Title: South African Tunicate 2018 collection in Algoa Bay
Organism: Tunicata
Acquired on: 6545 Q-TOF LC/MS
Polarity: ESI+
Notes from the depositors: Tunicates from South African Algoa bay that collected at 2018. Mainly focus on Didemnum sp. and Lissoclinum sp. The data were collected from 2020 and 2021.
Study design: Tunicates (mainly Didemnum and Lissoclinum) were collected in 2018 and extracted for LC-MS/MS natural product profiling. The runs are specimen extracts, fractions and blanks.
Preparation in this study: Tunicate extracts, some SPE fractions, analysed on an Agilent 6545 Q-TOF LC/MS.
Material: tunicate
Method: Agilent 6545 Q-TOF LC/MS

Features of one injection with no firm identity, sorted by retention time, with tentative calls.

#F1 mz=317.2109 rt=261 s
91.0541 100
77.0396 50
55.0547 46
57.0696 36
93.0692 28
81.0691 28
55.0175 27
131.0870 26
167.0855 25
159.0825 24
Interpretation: By mass alone: 93.0692 C7H9+, 91.0541 C7H7+, 81.0691 C6H9+, 57.0696 C4H9+, 55.0547 C4H7+, 55.0175 C3H3O+. Commonly read as 91.0541 (benzyl or tropylium), though other structures fit.

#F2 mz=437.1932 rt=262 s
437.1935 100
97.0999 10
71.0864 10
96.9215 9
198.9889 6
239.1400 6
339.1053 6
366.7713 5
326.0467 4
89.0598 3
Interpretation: Ion formula probably C24H30NaO6+. A better scan would help confirm this.

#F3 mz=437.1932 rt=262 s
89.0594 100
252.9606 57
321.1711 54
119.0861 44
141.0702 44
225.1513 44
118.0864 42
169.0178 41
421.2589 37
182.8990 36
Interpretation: Ion formula probably C24H30NaO6+. A better scan would help confirm this.

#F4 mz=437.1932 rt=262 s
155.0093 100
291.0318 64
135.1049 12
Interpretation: Tentatively Eplerenone, COC(=O)C1CC2=CC(=O)CCC2(C)C23OC2CC2(C)C(CCC24CCC(=O)O4)C13 (C24H30O6, [M+Na]+). Class: Steroids and steroid derivatives. A better scan would help confirm this. Confidence 0.50.
Structure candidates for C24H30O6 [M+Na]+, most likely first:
Eplerenone, COC(=O)C1CC2=CC(=O)CCC2(C)C23OC2CC2(C)C(CCC24CCC(=O)O4)C13: 0.50
none of these: 0.50

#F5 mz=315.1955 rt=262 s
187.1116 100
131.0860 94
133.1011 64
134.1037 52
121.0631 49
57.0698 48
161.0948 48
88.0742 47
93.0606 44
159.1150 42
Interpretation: Composition C20H27O3+; not identified further.

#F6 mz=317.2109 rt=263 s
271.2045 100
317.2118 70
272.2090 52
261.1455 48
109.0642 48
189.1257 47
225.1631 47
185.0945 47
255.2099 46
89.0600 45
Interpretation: Composition C20H29O3+; not identified further.

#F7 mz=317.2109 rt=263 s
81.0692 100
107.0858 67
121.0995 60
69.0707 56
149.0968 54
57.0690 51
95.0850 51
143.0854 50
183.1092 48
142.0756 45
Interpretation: C20H29O3+; most likely C20H28O3 as [M+H]+. No structure assigned.

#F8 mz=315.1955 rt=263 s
187.1114 100 C13H15O+ (loss of C7H12O2)
315.1948 30 precursor
149.0957 25 C10H13O+ (loss of C10H14O2)
163.1118 21 C11H15O+ (loss of C9H12O2)
271.2055 18 C19H27O+ (loss of CO2)
109.1006 14 C8H13+
157.0621 13
131.0865 12
238.1665 12
188.1145 11
Interpretation: [M+H]+ of C20H26O3; a weak lead is CC(C)c1ccc2c(c1)C(=O)CC1C(C)(C(=O)O)CCCC21C or something close to it. Confidence 0.57.
Structure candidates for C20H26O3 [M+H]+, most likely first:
CC(C)c1ccc2c(c1)C(=O)CC1C(C)(C(=O)O)CCCC21C: 0.40
CCc1c(C)ccc2c1C(=O)CC1C(C)(C(=O)O)CCCC21C: 0.04
none of these: 0.56

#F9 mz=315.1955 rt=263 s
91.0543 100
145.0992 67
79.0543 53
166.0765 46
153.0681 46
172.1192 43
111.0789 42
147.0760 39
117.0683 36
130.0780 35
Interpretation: Composition C20H27O3+; not identified further. Some main peaks are unassigned, so the spectrum may be mixed.

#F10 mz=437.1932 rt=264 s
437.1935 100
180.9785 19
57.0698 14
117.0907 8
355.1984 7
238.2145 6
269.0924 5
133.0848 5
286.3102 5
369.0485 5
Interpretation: Ion formula probably C24H30NaO6+. A better scan would help confirm this.

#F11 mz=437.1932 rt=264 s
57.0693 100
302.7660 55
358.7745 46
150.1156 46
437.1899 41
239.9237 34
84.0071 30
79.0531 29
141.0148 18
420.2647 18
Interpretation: Ion formula probably C24H30NaO6+. A better scan would help confirm this. Some main peaks are unassigned, so the spectrum may be mixed.

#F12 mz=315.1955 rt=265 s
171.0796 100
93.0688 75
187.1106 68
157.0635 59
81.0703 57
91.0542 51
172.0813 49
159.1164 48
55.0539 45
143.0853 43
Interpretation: Composition C20H27O3+; not identified further.

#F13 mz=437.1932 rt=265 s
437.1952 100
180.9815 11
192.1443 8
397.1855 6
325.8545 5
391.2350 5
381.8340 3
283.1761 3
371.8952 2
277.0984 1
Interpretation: Ion formula probably C24H30NaO6+. A better scan would help confirm this.

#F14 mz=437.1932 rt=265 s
71.0864 100 C5H11+
289.7849 99
91.0540 90 C7H7+
281.0286 80
107.0832 79
87.0435 77 C4H7O2+
159.9966 66
370.1384 54 C19H23NaO6+•
437.1950 50 precursor
166.1214 44
Interpretation: Ion formula probably C24H30NaO6+. A better scan would help confirm this. Confidence 0.69.
Structure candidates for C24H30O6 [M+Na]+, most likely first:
Eplerenone, COC(=O)C1CC2=CC(=O)CCC2(C)C23OC2CC2(C)C(CCC24CCC(=O)O4)C13: 0.19
none of these: 0.81

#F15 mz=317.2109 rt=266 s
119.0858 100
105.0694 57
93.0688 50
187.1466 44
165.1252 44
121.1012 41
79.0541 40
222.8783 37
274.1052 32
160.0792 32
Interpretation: Composition C20H29O3+; not identified further.

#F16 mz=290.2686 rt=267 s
88.0753 100 C4H10NO+
74.0602 19 C3H8NO+
55.0164 17
217.8400 16
133.1009 13 C10H13+ (loss of C6H23NO3)
203.1407 12
108.0665 7
114.8974 5
Interpretation: C16H36NO3+; most likely C16H35NO3 as [M+H]+. No structure assigned. Confidence 0.86.
Structure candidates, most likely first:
16-hydroxypalmitic acid, O=C(O)CCCCCCCCCCCCCCCO as [M+NH4]+: 0.13
1-decoxy-3-[2-hydroxyethyl(methyl)amino]propan-2-ol, CCCCCCCCCCOCC(O)CN(C)CCO as [M+H]+: 0.04
none of these: 0.83

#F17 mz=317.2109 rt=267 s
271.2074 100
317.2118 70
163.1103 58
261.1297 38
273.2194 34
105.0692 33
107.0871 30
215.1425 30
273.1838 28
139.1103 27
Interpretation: C20H29O3+; most likely C20H28O3 as [M+H]+. No structure assigned.

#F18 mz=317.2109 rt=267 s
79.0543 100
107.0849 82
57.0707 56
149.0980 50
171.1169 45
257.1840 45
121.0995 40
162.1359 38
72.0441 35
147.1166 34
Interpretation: Tentatively Cinerin i, CC=CCC1=C(C)C(OC(=O)C2C(C=C(C)C)C2(C)C)CC1=O (C20H28O3, [M+H]+).

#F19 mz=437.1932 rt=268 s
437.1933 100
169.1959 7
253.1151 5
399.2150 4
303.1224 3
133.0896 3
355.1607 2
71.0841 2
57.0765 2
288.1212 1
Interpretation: Ion formula probably C24H30NaO6+. A better scan would help confirm this.

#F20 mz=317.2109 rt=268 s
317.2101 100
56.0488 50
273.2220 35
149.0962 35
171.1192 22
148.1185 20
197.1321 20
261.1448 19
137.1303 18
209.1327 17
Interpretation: C20H29O3+; most likely C20H28O3 as [M+H]+. No structure assigned.

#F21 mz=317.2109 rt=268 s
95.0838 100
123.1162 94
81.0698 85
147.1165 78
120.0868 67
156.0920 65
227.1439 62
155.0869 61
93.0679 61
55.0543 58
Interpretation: Composition C20H29O3+; not identified further.

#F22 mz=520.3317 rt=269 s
89.0605 100 C4H9O2+
240.2305 57
91.0745 41 C4H11O2+
179.1067 39 C11H15O2+
87.0438 27 C4H7O2+
283.1412 26 C14H21NO5+•
59.0490 20 C3H7O+
279.2080 19
493.2319 12
Interpretation: Ion formula probably C22H50NO12+. Confidence 0.75.

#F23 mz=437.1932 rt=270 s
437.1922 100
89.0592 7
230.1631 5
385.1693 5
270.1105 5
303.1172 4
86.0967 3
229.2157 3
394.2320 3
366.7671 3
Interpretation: By mass alone: 89.0592 C4H9O2+, 86.0967 C5H12N+. Commonly read as 89.0592 (polyethylene glycol unit), 86.0967 (leucine or isoleucine immonium), though other structures fit. Ranked ion formulas (unconfirmed): C22H33N2O3S2+ (score 0.10, explains 70%).

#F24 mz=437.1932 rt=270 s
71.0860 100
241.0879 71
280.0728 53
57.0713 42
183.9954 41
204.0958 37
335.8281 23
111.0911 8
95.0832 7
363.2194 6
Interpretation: Ion formula probably C24H30NaO6+. A better scan would help confirm this.

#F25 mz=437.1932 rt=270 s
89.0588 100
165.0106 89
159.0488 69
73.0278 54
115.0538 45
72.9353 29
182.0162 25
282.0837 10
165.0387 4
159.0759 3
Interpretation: Ion formula probably C24H30NaO6+. A better scan would help confirm this. Some main peaks are unassigned, so the spectrum may be mixed.

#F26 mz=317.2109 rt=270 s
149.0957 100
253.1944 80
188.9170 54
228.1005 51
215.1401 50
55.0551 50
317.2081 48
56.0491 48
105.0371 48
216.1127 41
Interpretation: C20H29O3+; most likely C20H28O3 as [M+H]+. No structure assigned. Some main peaks are unassigned, so the spectrum may be mixed.

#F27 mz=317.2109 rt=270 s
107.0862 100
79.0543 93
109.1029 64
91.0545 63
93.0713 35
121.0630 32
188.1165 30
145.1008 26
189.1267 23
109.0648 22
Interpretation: Composition C20H29O3+; not identified further.

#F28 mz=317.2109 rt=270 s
91.0537 100 C7H7+
79.0538 60 C6H7+
55.0552 48
107.0846 41 C8H11+
69.0682 36
115.0539 36 C9H7+
155.0830 32
67.0548 31 C5H7+
117.0709 30
146.1042 28
Interpretation: C20H29O3+; most likely C20H28O3 as [M+H]+. No structure assigned. A better scan would help confirm this. Confidence 0.75.
Structure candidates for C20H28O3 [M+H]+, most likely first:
Momilactone C, C=CC1(C)CCC2C(=CC3OC(=O)C4(C)CC(O)CC2(C)C34)C1: 0.18
3beta-hydroxy-9beta-pimara-7,15-dien-19,6beta-olide, C=CC1(C)CCC2C(=CC3OC(=O)C4(C)C(O)CCC2(C)C34)C1: 0.05
none of these: 0.77

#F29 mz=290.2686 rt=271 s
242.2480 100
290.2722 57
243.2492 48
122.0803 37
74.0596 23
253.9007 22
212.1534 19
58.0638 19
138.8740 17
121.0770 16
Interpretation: By mass alone: 122.0803 C4H12NO3+, 74.0596 C3H8NO+.

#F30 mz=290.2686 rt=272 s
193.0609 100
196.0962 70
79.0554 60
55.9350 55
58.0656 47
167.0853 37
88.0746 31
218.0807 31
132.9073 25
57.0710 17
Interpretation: Ion formula probably C16H36NO3+. Some main peaks are unassigned, so the spectrum may be mixed.

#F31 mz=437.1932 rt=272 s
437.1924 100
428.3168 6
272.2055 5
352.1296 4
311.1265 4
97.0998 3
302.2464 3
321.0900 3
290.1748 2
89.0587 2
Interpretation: Ion formula probably C24H30NaO6+. A better scan would help confirm this.

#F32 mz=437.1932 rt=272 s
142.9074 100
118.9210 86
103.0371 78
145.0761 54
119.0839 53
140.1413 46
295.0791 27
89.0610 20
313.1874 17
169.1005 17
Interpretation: Ion formula probably C24H30NaO6+. A better scan would help confirm this. Some main peaks are unassigned, so the spectrum may be mixed.

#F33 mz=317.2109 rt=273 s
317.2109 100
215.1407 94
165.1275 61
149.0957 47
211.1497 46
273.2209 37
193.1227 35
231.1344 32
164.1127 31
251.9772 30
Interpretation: Composition C20H29O3+; not identified further. Some main peaks are unassigned, so the spectrum may be mixed.

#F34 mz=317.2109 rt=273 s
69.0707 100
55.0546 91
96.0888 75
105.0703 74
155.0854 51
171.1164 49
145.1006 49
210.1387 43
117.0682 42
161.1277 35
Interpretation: By mass alone: 171.1164 C13H15+, 155.0854 C12H11+, 145.1006 C11H13+, 105.0703 C8H9+, 69.0707 C5H9+, 55.0546 C4H7+.
